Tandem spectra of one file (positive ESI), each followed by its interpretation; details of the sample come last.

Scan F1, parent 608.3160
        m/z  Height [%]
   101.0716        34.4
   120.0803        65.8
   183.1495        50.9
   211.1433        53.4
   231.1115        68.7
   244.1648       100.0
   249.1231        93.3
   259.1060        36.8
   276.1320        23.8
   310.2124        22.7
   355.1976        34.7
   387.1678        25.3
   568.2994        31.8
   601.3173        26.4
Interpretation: No confident match or formula. It comes off at 3.3 min.

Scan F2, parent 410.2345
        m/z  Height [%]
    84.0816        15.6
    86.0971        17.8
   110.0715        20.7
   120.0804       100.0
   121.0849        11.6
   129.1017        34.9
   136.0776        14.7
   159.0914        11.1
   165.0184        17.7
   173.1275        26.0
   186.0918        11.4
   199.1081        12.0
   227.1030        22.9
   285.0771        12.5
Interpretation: Low-mass fragments fit 159.0914 C10H11N2+. It comes off at 3.3 min.

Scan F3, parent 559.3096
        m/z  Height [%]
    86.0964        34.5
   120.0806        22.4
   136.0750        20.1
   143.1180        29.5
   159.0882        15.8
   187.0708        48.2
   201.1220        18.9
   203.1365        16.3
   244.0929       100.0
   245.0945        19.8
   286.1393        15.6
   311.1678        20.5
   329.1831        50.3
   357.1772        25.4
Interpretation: Low-mass fragments fit 143.1180 C7H15N2O+, 86.0964 C5H12N+. It comes off at 3.3 min.

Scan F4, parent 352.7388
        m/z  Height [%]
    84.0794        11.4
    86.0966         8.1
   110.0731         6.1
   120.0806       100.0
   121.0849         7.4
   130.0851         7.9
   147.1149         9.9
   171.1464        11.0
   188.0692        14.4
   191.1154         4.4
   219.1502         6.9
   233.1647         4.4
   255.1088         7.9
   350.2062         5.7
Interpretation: Low-mass fragments fit 86.0966 C5H12N+. It comes off at 3.3 min.

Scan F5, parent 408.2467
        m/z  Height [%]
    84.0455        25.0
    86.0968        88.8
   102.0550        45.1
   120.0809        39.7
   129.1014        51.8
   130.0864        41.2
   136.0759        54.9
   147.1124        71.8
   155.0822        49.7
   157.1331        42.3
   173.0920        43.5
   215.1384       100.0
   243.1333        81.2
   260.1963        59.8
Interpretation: Candidate ion formulas, none certain: C19H35N3NaO5+ 0.09. Low-mass fragments fit 173.0920 C7H13N2O3+, 157.1331 C8H17N2O+, 147.1124 C6H15N2O2+, 136.0759 C8H10NO+, 130.0864 C6H12NO2+, 102.0550 C4H8NO2+, 86.0968 C5H12N+. It comes off at 3.3 min.

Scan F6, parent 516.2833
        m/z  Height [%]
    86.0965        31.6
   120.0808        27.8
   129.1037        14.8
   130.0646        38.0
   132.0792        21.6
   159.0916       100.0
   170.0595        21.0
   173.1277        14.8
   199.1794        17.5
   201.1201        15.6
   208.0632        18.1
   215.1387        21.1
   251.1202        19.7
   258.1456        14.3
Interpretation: Low-mass fragments fit 159.0916 C10H11N2+, 130.0646 C9H8N+, 86.0965 C5H12N+. It comes off at 3.4 min.

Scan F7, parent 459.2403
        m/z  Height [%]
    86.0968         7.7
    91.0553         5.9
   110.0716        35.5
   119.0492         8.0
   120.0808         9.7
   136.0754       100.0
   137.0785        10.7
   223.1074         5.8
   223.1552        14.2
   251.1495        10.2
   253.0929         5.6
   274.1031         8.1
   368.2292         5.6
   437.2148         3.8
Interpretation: Low-mass fragments fit 136.0754 C8H10NO+, 86.0968 C5H12N+. It comes off at 3.4 min.

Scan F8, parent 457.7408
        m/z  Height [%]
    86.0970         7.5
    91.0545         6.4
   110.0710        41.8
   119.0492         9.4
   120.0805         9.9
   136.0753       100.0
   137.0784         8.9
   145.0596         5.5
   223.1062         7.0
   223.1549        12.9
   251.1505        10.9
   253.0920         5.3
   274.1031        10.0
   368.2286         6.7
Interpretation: Low-mass fragments fit 136.0753 C8H10NO+, 110.0710 C5H8N3+, 91.0545 C7H7+, 86.0970 C5H12N+. It comes off at 3.4 min.

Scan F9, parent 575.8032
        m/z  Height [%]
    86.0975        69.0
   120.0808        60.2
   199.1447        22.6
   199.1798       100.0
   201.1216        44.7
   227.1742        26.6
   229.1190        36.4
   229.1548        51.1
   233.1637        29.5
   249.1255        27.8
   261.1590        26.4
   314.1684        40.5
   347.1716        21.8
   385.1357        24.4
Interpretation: Unknown. It comes off at 3.4 min.

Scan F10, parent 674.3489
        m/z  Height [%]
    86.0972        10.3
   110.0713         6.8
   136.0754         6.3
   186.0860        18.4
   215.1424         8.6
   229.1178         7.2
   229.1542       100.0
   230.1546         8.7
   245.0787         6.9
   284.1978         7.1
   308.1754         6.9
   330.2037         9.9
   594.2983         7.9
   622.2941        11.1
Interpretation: Low-mass fragments fit 136.0754 C8H10NO+. It comes off at 3.4 min.

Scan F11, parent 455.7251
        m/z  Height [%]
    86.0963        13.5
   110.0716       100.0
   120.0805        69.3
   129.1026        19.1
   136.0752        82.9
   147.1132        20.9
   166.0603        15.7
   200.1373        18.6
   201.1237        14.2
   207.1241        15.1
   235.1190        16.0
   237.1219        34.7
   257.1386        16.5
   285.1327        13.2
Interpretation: Low-mass fragments fit 129.1026 C6H13N2O+, 86.0963 C5H12N+. It comes off at 3.4 min.

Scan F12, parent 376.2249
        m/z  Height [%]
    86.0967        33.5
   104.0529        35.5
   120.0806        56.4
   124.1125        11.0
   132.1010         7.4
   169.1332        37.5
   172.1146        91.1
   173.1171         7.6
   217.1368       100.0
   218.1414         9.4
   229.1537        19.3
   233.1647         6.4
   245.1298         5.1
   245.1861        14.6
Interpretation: Tentative composition C20H30N3O4+. A better scan would help confirm this. Much of the strong signal is not assigned to this ion. It comes off at 3.4 min.

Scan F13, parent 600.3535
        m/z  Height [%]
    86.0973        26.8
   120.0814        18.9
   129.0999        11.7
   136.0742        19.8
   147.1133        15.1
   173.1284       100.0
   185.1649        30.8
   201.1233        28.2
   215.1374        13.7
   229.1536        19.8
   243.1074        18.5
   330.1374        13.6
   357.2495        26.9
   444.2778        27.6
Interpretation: Low-mass fragments fit 173.1284 C8H17N2O2+. It comes off at 3.4 min.

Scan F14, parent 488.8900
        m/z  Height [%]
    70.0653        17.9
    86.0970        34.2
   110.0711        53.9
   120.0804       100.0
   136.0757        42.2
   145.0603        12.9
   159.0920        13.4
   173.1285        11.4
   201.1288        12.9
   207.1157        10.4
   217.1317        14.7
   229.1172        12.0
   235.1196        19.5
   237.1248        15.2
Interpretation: Low-mass fragments fit 145.0603 C5H9N2O3+, 136.0757 C8H10NO+, 110.0711 C5H8N3+, 86.0970 C5H12N+, 70.0653 C4H8N+. It comes off at 3.4 min.

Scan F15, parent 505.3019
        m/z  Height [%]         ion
    70.0663        10.7
    86.0969        10.0   C5H12N+
   136.0751        47.0  C8H10NO+
   137.0784         3.6
   183.1483         4.7 C10H19N2O+
   229.1544       100.0 C11H21N2O3+
   230.1578        13.6
   249.1588        11.7 C14H21N2O2+
Interpretation: [M+H]+ of C26H40N4O6; a weak lead is CCC(C)C(NC(=O)C1CCCN1C(=O)C(NC(=O)C(N)Cc1ccc(O)cc1)C(C)CC)C(=O)O or something close to it. Confidence 0.53. It comes off at 3.5 min.

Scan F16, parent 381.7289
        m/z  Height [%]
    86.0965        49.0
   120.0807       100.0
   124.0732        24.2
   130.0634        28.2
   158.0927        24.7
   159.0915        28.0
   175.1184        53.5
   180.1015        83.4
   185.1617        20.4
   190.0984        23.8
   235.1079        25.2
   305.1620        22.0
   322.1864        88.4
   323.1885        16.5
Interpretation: Low-mass fragments fit 159.0915 C10H11N2+, 86.0965 C5H12N+. It comes off at 3.5 min.

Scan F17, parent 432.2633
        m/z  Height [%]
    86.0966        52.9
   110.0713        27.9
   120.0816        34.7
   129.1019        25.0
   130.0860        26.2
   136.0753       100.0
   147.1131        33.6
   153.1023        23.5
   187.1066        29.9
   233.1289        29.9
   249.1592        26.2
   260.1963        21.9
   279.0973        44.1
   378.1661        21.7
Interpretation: Low-mass fragments fit 153.1023 C8H13N2O+, 136.0753 C8H10NO+, 130.0860 C6H12NO2+, 129.1019 C6H13N2O+, 86.0966 C5H12N+. It comes off at 3.5 min.

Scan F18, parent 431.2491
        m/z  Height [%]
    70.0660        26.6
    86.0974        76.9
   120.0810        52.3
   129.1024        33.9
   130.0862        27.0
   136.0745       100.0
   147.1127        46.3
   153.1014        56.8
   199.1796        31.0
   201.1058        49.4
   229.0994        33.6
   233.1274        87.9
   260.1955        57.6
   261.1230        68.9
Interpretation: Low-mass fragments fit 147.1127 C6H15N2O2+, 130.0862 C6H12NO2+, 129.1024 C6H13N2O+. It comes off at 3.5 min.

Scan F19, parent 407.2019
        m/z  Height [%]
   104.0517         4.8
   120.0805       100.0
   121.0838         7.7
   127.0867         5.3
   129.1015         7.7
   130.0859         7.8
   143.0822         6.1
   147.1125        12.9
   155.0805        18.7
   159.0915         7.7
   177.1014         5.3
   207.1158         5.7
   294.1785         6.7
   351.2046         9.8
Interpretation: Candidate ion formulas, none certain: C17H31N2O9+ 0.28. Low-mass fragments fit 159.0915 C10H11N2+, 147.1125 C6H15N2O2+, 130.0859 C6H12NO2+, 127.0867 C6H11N2O+. It comes off at 3.5 min.

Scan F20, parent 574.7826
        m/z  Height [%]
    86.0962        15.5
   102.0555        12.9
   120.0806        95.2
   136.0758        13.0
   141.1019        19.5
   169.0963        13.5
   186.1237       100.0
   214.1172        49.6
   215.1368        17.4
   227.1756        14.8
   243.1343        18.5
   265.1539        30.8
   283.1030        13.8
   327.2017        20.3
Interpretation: Low-mass fragments fit 141.1019 C7H13N2O+, 136.0758 C8H10NO+, 102.0555 C4H8NO2+, 86.0962 C5H12N+. It comes off at 3.5 min.

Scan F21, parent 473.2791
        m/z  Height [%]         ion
    86.0966        23.9   C5H12N+
   120.0811       100.0
   143.1173        51.5 C7H15N2O+
   157.0957        20.8
   159.0917        17.2 C10H11N2+
   171.1116        13.7 C8H15N2O2+
   175.1193        20.3 C6H15N4O2+
   185.0901        21.3
   201.1236        15.2 C9H17N2O3+
   215.1140        13.2 C8H15N4O3+
   215.1407        28.5 C13H17N3+•
   229.1547        35.3 C11H21N2O3+
   298.1747        12.5 C14H24N3O4+
   314.1812        13.5 C19H26N2S+•
Interpretation: C22H41N4O5S+; most likely C22H40N4O5S as [M+H]+. No structure assigned. A better scan would help confirm this. Confidence 0.81. It comes off at 3.5 min.

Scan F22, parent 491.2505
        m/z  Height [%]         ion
    70.0658        10.9    C4H8N+
    86.0972        11.1   C5H12N+
   110.0717         8.8   C5H8N3+
   120.0806        44.2
   130.0649         9.2    C9H8N+
   136.0737         8.9
   159.0930         9.6
   175.0858         9.1 C10H11N2O+
   200.1393        11.2 C9H18N3O2+
   229.1550       100.0 C11H21N2O3+
   230.1574        13.8
   233.1640         9.2 C14H21N2O+
   235.1073        38.3 C12H15N2O3+
   236.1117         8.7
Interpretation: C24H35N4O7+; most likely C24H34N4O7 as [M+H]+. No structure assigned. Confidence 0.87. It comes off at 3.6 min.
Possible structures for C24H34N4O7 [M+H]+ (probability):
- CCC(C)C(NC(=O)C1CCCN1C(=O)C(Cc1ccccc1)NC(=O)C(N)CC(=O)O)C(=O)O (in silico) 15%
- CC(C)CC(NC(=O)C1CCCN1C(=O)C(Cc1ccccc1)NC(=O)C(N)CC(=O)O)C(=O)O (in silico) 6%
- not listed 79%

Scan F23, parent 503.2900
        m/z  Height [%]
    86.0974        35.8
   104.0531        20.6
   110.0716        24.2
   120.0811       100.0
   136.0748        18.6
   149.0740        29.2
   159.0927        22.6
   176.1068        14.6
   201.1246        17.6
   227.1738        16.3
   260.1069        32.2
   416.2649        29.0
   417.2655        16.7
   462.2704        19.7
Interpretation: Not annotated. It comes off at 3.6 min.

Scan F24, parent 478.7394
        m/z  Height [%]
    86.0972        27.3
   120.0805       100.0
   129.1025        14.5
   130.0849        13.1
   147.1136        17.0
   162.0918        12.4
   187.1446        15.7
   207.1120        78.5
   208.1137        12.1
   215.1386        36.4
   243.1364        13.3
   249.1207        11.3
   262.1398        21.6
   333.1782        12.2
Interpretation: Low-mass fragments fit 129.1025 C6H13N2O+. It comes off at 3.6 min.

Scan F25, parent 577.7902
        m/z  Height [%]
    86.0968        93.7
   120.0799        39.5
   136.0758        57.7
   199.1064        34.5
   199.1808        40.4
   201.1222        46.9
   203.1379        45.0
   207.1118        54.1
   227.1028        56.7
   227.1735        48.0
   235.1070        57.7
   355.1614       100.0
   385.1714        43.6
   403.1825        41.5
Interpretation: Low-mass fragments fit 136.0758 C8H10NO+, 86.0968 C5H12N+. It comes off at 3.6 min.

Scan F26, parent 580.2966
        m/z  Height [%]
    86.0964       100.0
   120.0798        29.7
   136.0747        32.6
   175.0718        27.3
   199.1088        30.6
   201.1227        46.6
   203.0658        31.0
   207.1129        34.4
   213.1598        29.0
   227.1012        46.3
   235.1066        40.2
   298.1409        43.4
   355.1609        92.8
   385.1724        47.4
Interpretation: Low-mass fragments fit 86.0964 C5H12N+. It comes off at 3.6 min.

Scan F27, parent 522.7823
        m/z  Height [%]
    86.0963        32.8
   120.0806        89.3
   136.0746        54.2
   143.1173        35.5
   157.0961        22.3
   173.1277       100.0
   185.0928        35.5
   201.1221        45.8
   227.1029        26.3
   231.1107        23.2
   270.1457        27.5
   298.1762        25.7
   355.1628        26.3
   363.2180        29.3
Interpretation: Low-mass fragments fit 86.0963 C5H12N+. It comes off at 3.6 min.

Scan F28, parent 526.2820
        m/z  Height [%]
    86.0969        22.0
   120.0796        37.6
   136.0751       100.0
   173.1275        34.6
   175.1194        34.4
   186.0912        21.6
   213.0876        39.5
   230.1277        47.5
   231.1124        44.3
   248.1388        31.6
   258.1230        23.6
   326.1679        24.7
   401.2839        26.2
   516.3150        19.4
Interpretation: Low-mass fragments fit 86.0969 C5H12N+. It comes off at 3.6 min.

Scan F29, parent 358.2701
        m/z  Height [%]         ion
    86.0969       100.0   C5H12N+
    87.0997         5.5
   120.0811         5.0
   132.1006         4.8
   146.1160         4.5
   187.1438         3.1
   199.1807        36.8 C11H23N2O+
   227.1750         4.7 C12H23N2O2+
   245.1856        15.6 C12H25N2O3+
Interpretation: C18H36N3O4+; most likely C18H35N3O4 as [M+H]+. No structure assigned. Confidence 0.98. It comes off at 3.6 min.
Possible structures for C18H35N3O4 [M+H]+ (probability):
- Leu-leu-leu, CC(C)CC(N)C(=O)NC(CC(C)C)C(=O)NC(CC(C)C)C(=O)O 15%
- Ile-Ile-Ile, CCC(C)C(N)C(=O)NC(C(=O)NC(C(=O)O)C(C)CC)C(C)CC 4%
- not listed 81%

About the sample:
Sample origin: Mus musculus
Instrument: impact
Method: C18 RP-UHPLC, Bruker Maxis Impact, positive mode LC-MS/MS
